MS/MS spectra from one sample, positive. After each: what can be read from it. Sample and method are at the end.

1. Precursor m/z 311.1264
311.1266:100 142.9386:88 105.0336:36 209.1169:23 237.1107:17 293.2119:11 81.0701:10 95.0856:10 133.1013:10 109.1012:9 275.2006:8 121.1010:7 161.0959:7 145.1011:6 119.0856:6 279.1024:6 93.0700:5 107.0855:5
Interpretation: Small ions: 145.1011 C11H13+, 133.1013 C10H13+, 121.1010 C9H13+, 119.0856 C9H11+, 109.1012 C8H13+, 107.0855 C8H11+, 95.0856 C7H11+, 93.0700 C7H9+, 81.0701 C6H9+. It comes off at 10.0 min.

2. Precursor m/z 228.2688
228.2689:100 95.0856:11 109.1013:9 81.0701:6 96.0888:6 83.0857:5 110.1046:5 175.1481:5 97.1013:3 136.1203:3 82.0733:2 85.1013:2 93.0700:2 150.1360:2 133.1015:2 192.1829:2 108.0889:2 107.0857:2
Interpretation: Composition C15H34N+; not identified further. It comes off at 10.0 min.

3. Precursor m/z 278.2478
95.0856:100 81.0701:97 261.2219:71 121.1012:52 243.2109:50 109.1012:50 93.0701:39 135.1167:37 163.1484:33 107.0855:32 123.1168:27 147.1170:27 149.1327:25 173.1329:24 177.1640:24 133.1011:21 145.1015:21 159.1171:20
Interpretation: Likely the lipid FA 18:3 amide (C18H31NO, [M+H]+). (p = 0.76). It comes off at 9.9 min.
Assigned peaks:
  81.0701 = C6H9+
  93.0701 = C7H9+
  95.0856 = C7H11+
  107.0855 = C8H11+
  109.1012 = C8H13+
  121.1012 = C9H13+
  123.1168 = C9H15+
  133.1011 = C10H13+
  135.1167 = C10H15+
  145.1015 = C11H13+
  147.1170 = C11H15+
  149.1327 = C11H17+
  163.1484 = C12H19+
  177.1640 = C13H21+
  243.2109 = C18H27+
  261.2219 = C18H29O+

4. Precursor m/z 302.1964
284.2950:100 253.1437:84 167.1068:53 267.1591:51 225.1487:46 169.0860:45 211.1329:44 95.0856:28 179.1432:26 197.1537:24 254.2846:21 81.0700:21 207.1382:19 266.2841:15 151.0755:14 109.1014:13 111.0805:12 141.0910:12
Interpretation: C15H28NO5+; most likely C15H24O5 as [M+NH4]+. No structure assigned. (p = 0.96). It comes off at 10.0 min.
Assigned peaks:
  81.0700 = C6H9+
  95.0856 = C7H11+
  109.1014 = C8H13+
  111.0805 = C7H11O+
  141.0910 = C8H13O2+
  151.0755 = C9H11O2+
  167.1068 = C10H15O2+
  169.0860 = C9H13O3+
  179.1432 = C12H19O+
  197.1537 = C12H21O2+
  207.1382 = C13H19O2+
  211.1329 = C12H19O3+
  225.1487 = C13H21O3+
  253.1437 = C14H21O4+
  267.1591 = C15H23O4+

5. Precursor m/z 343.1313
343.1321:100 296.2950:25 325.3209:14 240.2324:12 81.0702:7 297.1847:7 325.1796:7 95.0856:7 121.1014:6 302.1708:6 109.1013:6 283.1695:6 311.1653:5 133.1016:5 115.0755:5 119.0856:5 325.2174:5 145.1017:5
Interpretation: Small ions: 145.1017 C11H13+, 133.1016 C10H13+, 121.1014 C9H13+, 119.0856 C9H11+, 115.0755 C6H11O2+, 109.1013 C8H13+, 95.0856 C7H11+, 81.0702 C6H9+. It comes off at 9.9 min.

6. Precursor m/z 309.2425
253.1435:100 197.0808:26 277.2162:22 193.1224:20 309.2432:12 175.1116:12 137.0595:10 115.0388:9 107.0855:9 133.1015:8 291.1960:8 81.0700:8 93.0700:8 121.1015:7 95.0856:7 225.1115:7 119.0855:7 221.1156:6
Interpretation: C19H33O3+; most likely C19H32O3 as [M+H]+. No structure assigned. Some main peaks are unassigned, so the spectrum may be mixed. It comes off at 10.0 min.

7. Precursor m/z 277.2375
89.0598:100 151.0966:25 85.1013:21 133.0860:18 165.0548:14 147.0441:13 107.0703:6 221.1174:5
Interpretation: Tentatively 2-[2-(2-nonoxyethoxy)ethoxy]ethanol, CCCCCCCCCOCCOCCOCCO (C15H32O4, [M+H]+). Class: Organooxygen compounds. (p = 0.62). It comes off at 10.0 min.
Chance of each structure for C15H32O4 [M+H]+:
  2-[2-(2-nonoxyethoxy)ethoxy]ethanol, CCCCCCCCCOCCOCCOCCO: 0.62
  something else: 0.38
Assigned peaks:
  85.1013 = C6H13+
  107.0703 = C4H11O3+
  151.0966 = C6H15O4+

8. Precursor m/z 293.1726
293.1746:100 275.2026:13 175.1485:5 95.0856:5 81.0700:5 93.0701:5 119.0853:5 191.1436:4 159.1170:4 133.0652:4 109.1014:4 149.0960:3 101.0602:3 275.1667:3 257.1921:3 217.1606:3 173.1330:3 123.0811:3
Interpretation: Small ions: 149.0960 C10H13O+, 119.0853 C9H11+, 109.1014 C8H13+, 101.0602 C5H9O2+, 95.0856 C7H11+, 93.0701 C7H9+, 81.0700 C6H9+. It comes off at 10.0 min.

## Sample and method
Source given for the study: environmental samples
MS platform: Q Exactive
Method: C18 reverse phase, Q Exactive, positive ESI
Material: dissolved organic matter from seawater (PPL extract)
Extract: solid phase extraction (PPL), methanol
Data set: Lab ETNP 2017 and 2018
